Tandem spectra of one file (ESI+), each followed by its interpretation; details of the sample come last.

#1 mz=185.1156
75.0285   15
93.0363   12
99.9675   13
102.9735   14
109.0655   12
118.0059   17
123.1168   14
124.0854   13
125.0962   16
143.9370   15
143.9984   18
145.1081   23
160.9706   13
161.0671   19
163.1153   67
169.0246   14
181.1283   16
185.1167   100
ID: Not annotated. Eluted at 4.4 min.

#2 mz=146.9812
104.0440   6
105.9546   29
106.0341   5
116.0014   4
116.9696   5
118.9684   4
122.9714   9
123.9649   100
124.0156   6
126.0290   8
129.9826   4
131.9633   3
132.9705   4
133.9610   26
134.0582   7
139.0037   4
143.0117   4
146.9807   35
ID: Reads as inorganic or metal-containing ion. (p = 0.80). Eluted at 4.9 min.

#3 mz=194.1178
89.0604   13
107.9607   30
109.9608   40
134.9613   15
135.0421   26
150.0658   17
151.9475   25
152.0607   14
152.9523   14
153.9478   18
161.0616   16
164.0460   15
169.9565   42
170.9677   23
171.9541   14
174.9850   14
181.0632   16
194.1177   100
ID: Tentative composition C11H16NO2+. Much of the strong signal is not assigned to this ion. Eluted at 5.1 min.

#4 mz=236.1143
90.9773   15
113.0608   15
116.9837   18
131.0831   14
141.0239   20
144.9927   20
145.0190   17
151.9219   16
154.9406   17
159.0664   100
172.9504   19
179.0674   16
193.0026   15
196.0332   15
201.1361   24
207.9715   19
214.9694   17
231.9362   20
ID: Tentative composition C9H18NO6+. Another ion of the same compound would help confirm this. Much of the strong signal is not assigned to this ion. Eluted at 4.4 min.

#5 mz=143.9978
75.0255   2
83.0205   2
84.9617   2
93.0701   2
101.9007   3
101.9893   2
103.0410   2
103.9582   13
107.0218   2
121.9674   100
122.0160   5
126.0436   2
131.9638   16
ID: Reads as inorganic or metal-containing ion. (p = 0.80). Eluted at 5.1 min.

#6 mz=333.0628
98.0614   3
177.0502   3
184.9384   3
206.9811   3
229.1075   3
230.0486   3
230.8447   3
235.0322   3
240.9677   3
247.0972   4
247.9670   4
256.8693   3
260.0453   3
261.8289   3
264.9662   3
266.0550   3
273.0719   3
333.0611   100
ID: Composition C12H14N4NaO4S+; not identified further. Another ion of the same compound would help confirm this. Eluted at 5.0 min.

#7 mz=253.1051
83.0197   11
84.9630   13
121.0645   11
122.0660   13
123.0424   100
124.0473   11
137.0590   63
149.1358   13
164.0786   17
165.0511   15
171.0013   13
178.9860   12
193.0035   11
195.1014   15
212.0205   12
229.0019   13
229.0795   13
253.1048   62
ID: No annotation. Eluted at 5.4 min.

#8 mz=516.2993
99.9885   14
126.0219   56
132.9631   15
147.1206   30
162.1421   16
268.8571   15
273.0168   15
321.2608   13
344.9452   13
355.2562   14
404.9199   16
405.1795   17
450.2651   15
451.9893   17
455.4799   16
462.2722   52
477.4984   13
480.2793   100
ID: Composition C26H46NO7S+; not identified further. Eluted at 5.3 min.

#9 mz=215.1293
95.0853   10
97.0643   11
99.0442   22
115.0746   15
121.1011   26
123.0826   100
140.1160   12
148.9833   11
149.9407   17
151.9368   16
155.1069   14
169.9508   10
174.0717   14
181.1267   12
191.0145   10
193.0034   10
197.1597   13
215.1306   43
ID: Mass differences fit C2H4O2 to 155.1069. Eluted at 5.3 min.

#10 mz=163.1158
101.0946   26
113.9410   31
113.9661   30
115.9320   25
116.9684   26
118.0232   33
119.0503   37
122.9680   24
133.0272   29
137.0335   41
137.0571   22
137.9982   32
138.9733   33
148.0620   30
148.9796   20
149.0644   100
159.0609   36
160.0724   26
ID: Tentative composition C8H19OS+. This scan alone may not settle the call. Much of the strong signal is not assigned to this ion. Eluted at 4.9 min.

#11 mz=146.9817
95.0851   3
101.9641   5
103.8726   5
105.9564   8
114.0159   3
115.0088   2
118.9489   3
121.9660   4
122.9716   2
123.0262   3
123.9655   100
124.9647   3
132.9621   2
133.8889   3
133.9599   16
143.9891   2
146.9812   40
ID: Reads as inorganic or metal-containing ion. (p = 0.80). Eluted at 5.4 min.

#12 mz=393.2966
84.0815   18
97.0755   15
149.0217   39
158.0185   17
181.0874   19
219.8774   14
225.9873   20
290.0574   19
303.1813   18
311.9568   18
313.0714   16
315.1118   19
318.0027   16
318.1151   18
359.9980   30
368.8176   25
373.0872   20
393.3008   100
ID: No annotation. Eluted at 4.9 min.

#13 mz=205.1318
79.0559   1
84.9598   1
97.0656   1
110.9786   1
112.0058   1
130.8874   1
144.9937   1
149.0161   1
157.0546   1
160.0571   1
162.9634   1
170.0110   1
178.1210   16 (C9H17NNaO+)
178.1518   1
179.1228   2
180.1279   1
196.1298   4
205.1320   100 (C10H18N2NaO+ precursor)
ID: C10H18N2NaO+; most likely C10H18N2O as [M+Na]+. No structure assigned. Another ion of the same compound would help confirm this. (p = 0.85). Eluted at 4.8 min.

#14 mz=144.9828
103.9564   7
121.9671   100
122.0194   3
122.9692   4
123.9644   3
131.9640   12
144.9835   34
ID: Probably not a sample metabolite as such: chromium adduct ion, CrC2H7NO3+. This scan alone may not settle the call. (p = 0.84). Eluted at 5.4 min.

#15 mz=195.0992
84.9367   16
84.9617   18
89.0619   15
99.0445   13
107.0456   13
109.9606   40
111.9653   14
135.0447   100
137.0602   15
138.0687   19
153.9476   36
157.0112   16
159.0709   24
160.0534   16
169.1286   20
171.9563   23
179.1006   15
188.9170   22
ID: No confident match or formula. Eluted at 4.5 min.

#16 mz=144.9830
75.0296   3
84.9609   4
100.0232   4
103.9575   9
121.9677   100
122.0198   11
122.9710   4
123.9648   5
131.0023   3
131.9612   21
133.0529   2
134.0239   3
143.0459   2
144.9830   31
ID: Probably not a sample metabolite as such: chromium adduct ion, CrC2H7NO3+. (p = 0.86). Eluted at 4.9 min.

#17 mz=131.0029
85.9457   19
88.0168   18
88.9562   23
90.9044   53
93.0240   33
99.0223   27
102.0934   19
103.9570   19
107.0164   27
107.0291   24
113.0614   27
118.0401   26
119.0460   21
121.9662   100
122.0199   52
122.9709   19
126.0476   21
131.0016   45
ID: Reads as inorganic or metal-containing ion. This scan alone may not settle the call. (p = 0.76). Eluted at 5.0 min.

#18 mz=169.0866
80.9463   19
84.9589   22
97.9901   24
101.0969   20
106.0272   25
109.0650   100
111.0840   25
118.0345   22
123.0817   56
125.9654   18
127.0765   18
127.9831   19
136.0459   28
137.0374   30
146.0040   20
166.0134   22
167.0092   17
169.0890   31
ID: Mass differences fit C2H2O to 127.0765, CH2O2 to 123.0817, C2H4O2 to 109.0650. Eluted at 4.5 min.

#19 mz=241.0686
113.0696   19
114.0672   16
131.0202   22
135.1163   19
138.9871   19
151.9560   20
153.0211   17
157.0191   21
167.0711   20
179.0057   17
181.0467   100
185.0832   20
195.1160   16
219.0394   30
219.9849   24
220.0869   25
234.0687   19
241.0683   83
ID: Tentative composition C9H14NaO6+. Much of the strong signal is not assigned to this ion. Eluted at 4.4 min.

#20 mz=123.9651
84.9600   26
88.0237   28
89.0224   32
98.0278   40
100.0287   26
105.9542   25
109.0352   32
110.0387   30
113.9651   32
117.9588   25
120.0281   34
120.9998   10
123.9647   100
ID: Mass differences fit H2O to 105.9542. Eluted at 5.5 min.

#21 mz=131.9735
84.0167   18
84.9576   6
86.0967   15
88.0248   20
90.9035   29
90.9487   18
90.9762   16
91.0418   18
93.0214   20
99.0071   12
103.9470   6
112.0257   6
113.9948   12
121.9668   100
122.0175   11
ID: Unassigned. Eluted at 4.7 min.

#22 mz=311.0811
92.0504   3 (C6H6N+)
93.0539   1
108.0454   8 (C6H6NO+)
109.0481   1
127.0510   1 (C5H7N2O2+)
141.0549   1
154.0610   2 (C6H8N3O2+)
155.0686   1
156.0119   16 (C6H6NO2S+)
156.0774   26 (C6H10N3O2+)
157.0133   1
157.0796   2
173.0581   2
218.0238   3 (C6H8N3O4S+)
236.0344   1
245.1036   4 (C12H13N4O2+)
246.1047   1
311.0811   100 (C12H15N4O4S+ precursor)
ID: [M+H]+ of C12H14N4O4S, probably Sulfadimethoxine, COc1cc(NS(=O)(=O)c2ccc(N)cc2)nc(OC)n1. Class: Benzene and substituted derivatives. (p = 0.79). Eluted at 5.0 min.
Candidates for C12H14N4O4S [M+H]+, with the chance of each: 79% Sulfadimethoxine, COc1cc(NS(=O)(=O)c2ccc(N)cc2)nc(OC)n1; 9% sulphamoprine, COc1cc(OC)nc(NS(=O)(=O)c2ccc(N)cc2)n1; 5% Sulfadoxine, COc1ncnc(NS(=O)(=O)c2ccc(N)cc2)c1OC; 7% other

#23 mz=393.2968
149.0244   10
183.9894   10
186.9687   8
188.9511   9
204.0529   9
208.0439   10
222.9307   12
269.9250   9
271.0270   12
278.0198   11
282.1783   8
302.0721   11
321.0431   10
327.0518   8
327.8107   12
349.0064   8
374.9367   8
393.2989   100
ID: Tentative composition C22H42NaO4+. Another ion of the same compound would help confirm this. Eluted at 5.6 min.

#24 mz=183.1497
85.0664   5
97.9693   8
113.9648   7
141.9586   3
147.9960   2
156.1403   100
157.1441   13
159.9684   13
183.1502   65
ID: Composition C10H19N2O+; not identified further. This scan alone may not settle the call. Much of the strong signal is not assigned to this ion. Eluted at 4.8 min.

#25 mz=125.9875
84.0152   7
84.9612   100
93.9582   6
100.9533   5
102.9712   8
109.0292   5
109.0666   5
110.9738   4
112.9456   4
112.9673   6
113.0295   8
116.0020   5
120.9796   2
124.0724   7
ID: Reads as inorganic or metal-containing ion. (p = 0.80). Eluted at 4.5 min.

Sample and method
MS platform: maXis 4G
Study design: Blood plasma from a twin cohort with healthy individuals and patients with liver cirrhosis (NAFLD), plus mouse samples from germ-free and specific-pathogen-free animals, profiled by untargeted LC-MS metabolomics. The design supports comparing cirrhosis with healthy plasma.
Run details: run type: blank
Dataset: Nobel twin study blood plasma
